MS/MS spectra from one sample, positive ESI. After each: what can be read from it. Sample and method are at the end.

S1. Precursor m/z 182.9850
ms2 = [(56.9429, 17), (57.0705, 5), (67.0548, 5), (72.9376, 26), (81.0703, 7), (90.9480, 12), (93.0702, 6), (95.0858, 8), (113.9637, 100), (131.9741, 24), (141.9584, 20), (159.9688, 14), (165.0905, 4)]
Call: Likely inorganic or metal-containing ion. RT = 1.2 min

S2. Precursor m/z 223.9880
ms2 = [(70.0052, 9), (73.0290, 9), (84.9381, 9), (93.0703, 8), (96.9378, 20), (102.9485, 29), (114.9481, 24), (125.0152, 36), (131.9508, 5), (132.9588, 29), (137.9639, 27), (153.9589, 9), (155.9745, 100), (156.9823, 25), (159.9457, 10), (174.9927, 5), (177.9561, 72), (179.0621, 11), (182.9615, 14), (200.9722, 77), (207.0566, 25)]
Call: Likely inorganic or metal-containing ion. RT = 1.3 min

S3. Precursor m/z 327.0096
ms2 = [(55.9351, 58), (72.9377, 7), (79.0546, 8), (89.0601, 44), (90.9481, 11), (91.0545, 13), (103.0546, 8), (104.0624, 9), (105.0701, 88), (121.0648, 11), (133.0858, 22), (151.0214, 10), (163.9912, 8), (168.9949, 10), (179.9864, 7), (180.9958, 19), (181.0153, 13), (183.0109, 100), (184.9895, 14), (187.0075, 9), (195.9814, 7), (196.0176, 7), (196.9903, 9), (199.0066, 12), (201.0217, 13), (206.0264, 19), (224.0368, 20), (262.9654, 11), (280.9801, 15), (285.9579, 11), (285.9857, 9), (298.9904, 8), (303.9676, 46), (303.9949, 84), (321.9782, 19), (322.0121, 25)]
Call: Probably not a sample metabolite as such: iron adduct ion, FeC11H15N2O4S+. RT = 1.3 min

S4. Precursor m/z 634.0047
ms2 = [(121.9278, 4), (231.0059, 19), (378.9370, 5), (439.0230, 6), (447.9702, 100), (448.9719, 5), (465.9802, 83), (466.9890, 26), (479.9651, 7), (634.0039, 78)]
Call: Likely inorganic or metal-containing ion. RT = 1.0 min

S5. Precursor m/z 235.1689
ms2 = [(57.0705, 40, "C4H9+"), (70.0891, 2), (113.9636, 2), (123.0441, 3, "C7H7O2+"), (179.1064, 27, "C11H15O2+"), (193.9296, 2), (193.9982, 11), (217.1009, 4), (235.1687, 100, "C15H23O2+ (precursor)")]
Call: [M+H]+ of C15H22O2; a weak lead is 3,5-Ditert-butyl-4-hydroxybenzaldehyde, CC(C)(C)c1cc(C=O)cc(C(C)(C)C)c1O or something close to it. RT = 1.2 min.
Possible structures for C15H22O2 [M+H]+ (probability): 3,5-Ditert-butyl-4-hydroxybenzaldehyde, CC(C)(C)c1cc(C=O)cc(C(C)(C)C)c1O (0.46) | 3,5-Di-tert-butylsalicylaldehyde, CC(C)(C)c1cc(C=O)c(O)c(C(C)(C)C)c1 (0.06) | something else (0.48)

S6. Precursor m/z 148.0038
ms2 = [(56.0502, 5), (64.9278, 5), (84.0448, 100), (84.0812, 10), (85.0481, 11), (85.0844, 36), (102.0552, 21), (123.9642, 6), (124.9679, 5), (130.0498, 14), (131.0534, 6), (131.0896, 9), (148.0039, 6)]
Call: Ion formula probably C2H7NNaO3S+. Another ion of the same compound would help confirm this. Some main peaks are unassigned, so the spectrum may be mixed. RT = 1.1 min

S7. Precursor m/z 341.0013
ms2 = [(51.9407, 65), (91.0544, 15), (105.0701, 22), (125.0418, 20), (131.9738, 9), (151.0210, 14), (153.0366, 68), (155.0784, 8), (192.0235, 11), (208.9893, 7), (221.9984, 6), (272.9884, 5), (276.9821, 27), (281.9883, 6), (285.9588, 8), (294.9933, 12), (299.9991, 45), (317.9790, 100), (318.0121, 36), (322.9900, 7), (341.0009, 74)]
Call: Fragments with one fitting formula: 105.0701 C8H9+, 91.0544 C7H7+. RT = 1.3 min

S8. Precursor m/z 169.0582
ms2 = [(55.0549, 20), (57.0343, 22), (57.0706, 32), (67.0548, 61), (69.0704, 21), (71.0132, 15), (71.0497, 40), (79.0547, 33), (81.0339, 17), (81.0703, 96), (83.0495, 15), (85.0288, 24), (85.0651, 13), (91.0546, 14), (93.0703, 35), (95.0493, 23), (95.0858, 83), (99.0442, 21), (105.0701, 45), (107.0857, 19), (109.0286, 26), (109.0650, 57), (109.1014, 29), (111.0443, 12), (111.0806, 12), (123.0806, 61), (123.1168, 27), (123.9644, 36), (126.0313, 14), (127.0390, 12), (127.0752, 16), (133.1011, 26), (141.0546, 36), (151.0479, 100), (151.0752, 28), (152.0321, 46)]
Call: Ion formula C5H10N2NaO3+; adduct and structure open. This scan alone may not settle the call. Some main peaks are unassigned, so the spectrum may be mixed. RT = 1.1 min

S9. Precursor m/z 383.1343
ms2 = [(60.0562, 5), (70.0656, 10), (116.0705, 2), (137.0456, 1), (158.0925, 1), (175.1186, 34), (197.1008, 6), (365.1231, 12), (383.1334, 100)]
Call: Fragments with one fitting formula: 116.0705 C5H10NO2+, 70.0656 C4H8N+. Commonly read as 70.0656 (proline immonium), though other structures fit. RT = 1.1 min

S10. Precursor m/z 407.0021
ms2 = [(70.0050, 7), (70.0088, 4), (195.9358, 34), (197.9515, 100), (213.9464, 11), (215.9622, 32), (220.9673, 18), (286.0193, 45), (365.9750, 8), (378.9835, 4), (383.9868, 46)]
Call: Likely inorganic or metal-containing ion. RT = 1.1 min

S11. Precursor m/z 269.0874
ms2 = [(137.0457, 100, "C5H5N4O+"), (264.0442, 10)]
Call: [M+H]+ of C10H12N4O5; best candidate, uncertain: Inosine, O=c1nc[nH]c2c1ncn2C1OC(CO)C(O)C1O. RT = 1.2 min.
Possible structures for C10H12N4O5 [M+H]+ (probability): Inosine, O=c1nc[nH]c2c1ncn2C1OC(CO)C(O)C1O (0.68) | Allopurinol riboside, OCC1OC(n2ncc3c(O)ncnc32)C(O)C1O (0.06) | something else (0.26)

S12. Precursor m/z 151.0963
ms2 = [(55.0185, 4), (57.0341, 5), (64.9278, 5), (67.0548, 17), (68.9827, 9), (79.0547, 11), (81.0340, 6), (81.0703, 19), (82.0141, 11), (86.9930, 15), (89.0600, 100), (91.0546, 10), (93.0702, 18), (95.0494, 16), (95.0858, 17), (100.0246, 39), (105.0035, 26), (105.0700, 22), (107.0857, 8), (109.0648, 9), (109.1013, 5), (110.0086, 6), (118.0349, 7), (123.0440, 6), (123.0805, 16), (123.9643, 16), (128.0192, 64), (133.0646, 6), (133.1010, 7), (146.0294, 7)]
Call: [M+H]+ of C6H14O4; best candidate, uncertain: Triethylene glycol, OCCOCCOCCO. Some main peaks are unassigned, so the spectrum may be mixed. RT = 1.2 min

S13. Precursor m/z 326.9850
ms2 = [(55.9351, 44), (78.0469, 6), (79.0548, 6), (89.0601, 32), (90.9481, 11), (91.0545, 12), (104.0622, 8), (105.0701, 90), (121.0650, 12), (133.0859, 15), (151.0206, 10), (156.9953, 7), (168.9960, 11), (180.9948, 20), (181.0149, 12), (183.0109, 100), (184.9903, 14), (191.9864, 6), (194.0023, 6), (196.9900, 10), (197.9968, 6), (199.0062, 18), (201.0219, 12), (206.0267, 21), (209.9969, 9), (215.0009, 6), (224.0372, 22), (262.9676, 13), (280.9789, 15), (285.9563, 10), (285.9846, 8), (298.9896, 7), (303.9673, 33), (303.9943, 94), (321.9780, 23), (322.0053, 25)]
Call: Probably not a sample metabolite as such: iron adduct ion, FeC11H13NO5S+. RT = 1.2 min

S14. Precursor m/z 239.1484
ms2 = [(57.0705, 5, "C4H9+"), (89.0601, 100, "C4H9O2+"), (95.0859, 5, "C7H11+"), (125.0153, 7), (126.0184, 8), (133.0859, 44), (177.1120, 4, "C8H17O4+"), (221.0910, 5), (239.1471, 10, "C10H23O6+ (precursor)")]
Call: [M+H]+ of C10H22O6; probably pentaethylene glycol, OCCOCCOCCOCCOCCO or a near isomer. Likely class: Organooxygen compounds. RT = 1.1 min.
Possible structures for C10H22O6 [M+H]+ (probability): pentaethylene glycol, OCCOCCOCCOCCOCCO (0.44) | something else (0.56)

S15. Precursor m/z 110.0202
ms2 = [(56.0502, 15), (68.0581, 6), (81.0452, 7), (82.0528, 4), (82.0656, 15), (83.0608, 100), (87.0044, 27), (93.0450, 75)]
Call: Unknown. RT = 1.0 min

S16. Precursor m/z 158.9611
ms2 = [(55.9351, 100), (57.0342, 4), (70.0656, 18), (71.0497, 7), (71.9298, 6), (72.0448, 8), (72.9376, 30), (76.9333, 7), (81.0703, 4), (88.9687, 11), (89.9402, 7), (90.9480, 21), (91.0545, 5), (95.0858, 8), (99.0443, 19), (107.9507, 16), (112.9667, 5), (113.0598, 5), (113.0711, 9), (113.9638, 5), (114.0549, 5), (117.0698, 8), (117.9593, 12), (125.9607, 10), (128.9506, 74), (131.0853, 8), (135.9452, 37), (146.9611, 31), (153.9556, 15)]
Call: Likely inorganic or metal-containing ion. RT = 1.2 min

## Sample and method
Instrument: q-exactive plus
This injection: run type: pooled QC
Dataset: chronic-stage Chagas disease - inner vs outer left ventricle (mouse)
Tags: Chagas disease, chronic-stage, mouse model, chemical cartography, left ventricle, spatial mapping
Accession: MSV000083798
